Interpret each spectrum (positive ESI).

spec = Spectrum(title=1, z="1+", pepmass=421.1986, data={198.0286: (11, "C10H7NaO3+•"), 209.0207: (15, "C11H6NaO3+"), 223.0373: (30, "C12H8NaO3+ loss of C12H22O2"), 224.0445: (14, "C12H9NaO3+•"), 251.0677: (47, "C14H12NaO3+ loss of C10H18O2"), 252.0753: (15, "C14H13NaO3+•"), 253.0458: 20, 253.0830: (20, "C14H14NaO3+ loss of C10H16O2"), 268.0706: (16, "C14H13NaO4+•"), 269.0786: (70, "C14H14NaO4+ loss of C10H16O"), 277.0834: (10, "C16H14NaO3+ loss of C8H16O2"), 321.1097: (17, "C18H18NaO4+ loss of C6H12O"), 389.1725: (100, "C23H26NaO4+ loss of CH4O"), 421.1974: (24, "C24H30NaO5+ (precursor)")})
-> Tentative composition C24H30NaO5+. (p = 0.69). Retention 788 s.

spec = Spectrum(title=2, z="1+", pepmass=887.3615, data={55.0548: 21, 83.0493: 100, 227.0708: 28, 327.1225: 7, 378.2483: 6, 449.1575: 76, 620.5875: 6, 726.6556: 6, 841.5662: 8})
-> Fragments with one fitting formula: 83.0493 C5H7O+, 55.0548 C4H7+. Retention 829 s.

spec = Spectrum(title=3, z="1+", pepmass=449.1580, data={55.0547: (7, "C4H7+"), 83.0493: (100, "C5H7O+"), 175.0390: 2, 227.0706: (18, "C14H11O3+"), 245.0806: (5, "C14H13O4+"), 251.0684: (4, "C14H12NaO3+ loss of C10H14O4"), 281.1169: 4, 327.1225: (6, "C19H19O5+ loss of C5H7NaO2"), 349.1048: (11, "C19H18NaO5+ loss of C5H8O2"), 449.1571: (22, "C24H26NaO7+ (precursor)")})
-> [M+Na]+ of C24H26O7; a weak lead is Calipteryxin, CC=C(C)C(=O)OC1C(OC(=O)C=C(C)C)c2c(ccc3ccc(=O)oc23)OC1(C)C or something close to it. Likely class: Coumarins and derivatives. (p = 0.52). Retention 803 s.
Candidates for C24H26O7 [M+Na]+, with the chance of each: CC=C(C)C(=O)OC1c2c(ccc3ccc(=O)oc23)OC(C)(C)C1OC(=O)C(C)=CC (0.17); CC(C)=CC(=O)OC1c2c(ccc3ccc(=O)oc23)OC(C)(C)C1OC(=O)C=C(C)C (0.13); Calipteryxin, CC=C(C)C(=O)OC1C(OC(=O)C=C(C)C)c2c(ccc3ccc(=O)oc23)OC1(C)C (0.10); Decursidin, CC(C)=CC(=O)OC1c2cc3ccc(=O)oc3cc2OC(C)(C)C1OC(=O)C=C(C)C (0.04); CCC=CC(=O)OC1c2c(ccc3ccc(=O)oc23)OC(C)(C)C1OC(=O)C=CCC (0.04); none of these (0.52)

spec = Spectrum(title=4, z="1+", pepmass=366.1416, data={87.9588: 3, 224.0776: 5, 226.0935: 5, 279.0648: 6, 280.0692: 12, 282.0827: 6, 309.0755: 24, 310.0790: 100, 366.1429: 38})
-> Tentative composition C22H21O5+. The selected precursor is its M+1 isotope peak. Retention 772 s.

spec = Spectrum(title=5, z="1+", pepmass=435.1445, data={79.0114: 5, 81.0703: (4, "C6H9+"), 177.0542: (11, "C10H9O3+"), 187.0761: (7, "C12H11O2+"), 191.0703: (8, "C11H11O3+"), 197.1950: 5, 215.0701: (13, "C13H11O3+"), 219.0657: (33, "C12H11O4+"), 229.0500: (29, "C13H9O4+"), 243.0650: (19, "C14H11O4+ loss of C11H12O3"), 244.0734: (11, "C14H12O4+•"), 257.0818: (5, "C15H13O4+ loss of C10H10O3"), 407.1500: (17, "C24H23O6+ loss of CO"), 435.1433: (100, "C25H23O7+ (precursor)")})
-> Tentative composition C25H23O7+. (p = 0.89). Retention 782 s.

spec = Spectrum(title=6, z="1+", pepmass=449.1572, data={55.0547: (32, "C4H7+"), 72.9571: 3, 83.0493: (100, "C5H7O+"), 92.1168: 4, 202.9212: 4, 215.0692: 5, 215.1442: 4, 227.0701: (38, "C14H11O3+"), 249.0532: (5, "C14H10NaO3+"), 327.1229: (10, "C19H19O5+ loss of C5H7NaO2"), 349.1039: (6, "C19H18NaO5+ loss of C5H8O2"), 421.4186: 4, 449.1584: (25, "C24H26NaO7+ (precursor)")})
-> [M+Na]+ of C24H26O7; a weak lead is Calipteryxin, CC=C(C)C(=O)OC1C(OC(=O)C=C(C)C)c2c(ccc3ccc(=O)oc23)OC1(C)C or something close to it. Likely class: Coumarins and derivatives. (p = 0.52). Retention 835 s.
Candidates for C24H26O7 [M+Na]+, with the chance of each: CC=C(C)C(=O)OC1c2c(ccc3ccc(=O)oc23)OC(C)(C)C1OC(=O)C(C)=CC (0.17); CC(C)=CC(=O)OC1c2c(ccc3ccc(=O)oc23)OC(C)(C)C1OC(=O)C=C(C)C (0.13); Calipteryxin, CC=C(C)C(=O)OC1C(OC(=O)C=C(C)C)c2c(ccc3ccc(=O)oc23)OC1(C)C (0.10); Decursidin, CC(C)=CC(=O)OC1c2cc3ccc(=O)oc3cc2OC(C)(C)C1OC(=O)C=C(C)C (0.04); CCC=CC(=O)OC1c2c(ccc3ccc(=O)oc23)OC(C)(C)C1OC(=O)C=CCC (0.04); none of these (0.52)

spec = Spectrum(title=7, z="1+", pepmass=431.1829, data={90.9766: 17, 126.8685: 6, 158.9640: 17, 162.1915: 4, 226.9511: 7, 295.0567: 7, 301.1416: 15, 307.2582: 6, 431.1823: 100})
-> Ion formula C25H28NaO5+; adduct and structure open. Another ion of the same compound would help confirm this. Retention 788 s.

spec = Spectrum(title=8, z="1+", pepmass=371.1128, data={81.0700: 2, 99.0803: 4, 273.0382: 2, 285.0394: (100, "C15H9O6+ loss of C5H10O"), 297.0389: 2, 299.0549: 2, 311.0551: (22, "C17H11O6+ loss of C3H8O"), 313.0722: 3, 353.1019: (67, "C20H17O6+ loss of H2O"), 371.1125: (3, "C20H19O7+ (precursor)")})
-> [M+H]+ of C20H18O7; best candidate, uncertain: Norsolorinic acid, CCCCCC(=O)c1c(O)cc2c(c1O)C(=O)c1c(O)cc(O)cc1C2=O. Likely class: Anthracenes. (p = 0.59). Retention 827 s.
Candidates for C20H18O7 [M+H]+, with the chance of each: Norsolorinic acid, CCCCCC(=O)c1c(O)cc2c(c1O)C(=O)c1c(O)cc(O)cc1C2=O (0.59); 5'-epi-averufanin, CC1CCCC(c2c(O)cc3c(c2O)C(=O)c2c(O)cc(O)cc2C3=O)O1 (0.11); CC(O)CCC1COc2cc3c(c(O)c21)C(=O)c1c(O)cc(O)cc1C3=O (0.04); none of these (0.26)

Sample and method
Acquired on: Q Exactive
Preparation in this study: Natural product library plates analysed by LC-MS/MS, Q Exactive, positive ionisation mode.
Material: natural product library plate
Method: Q Exactive, positive mode
Dataset: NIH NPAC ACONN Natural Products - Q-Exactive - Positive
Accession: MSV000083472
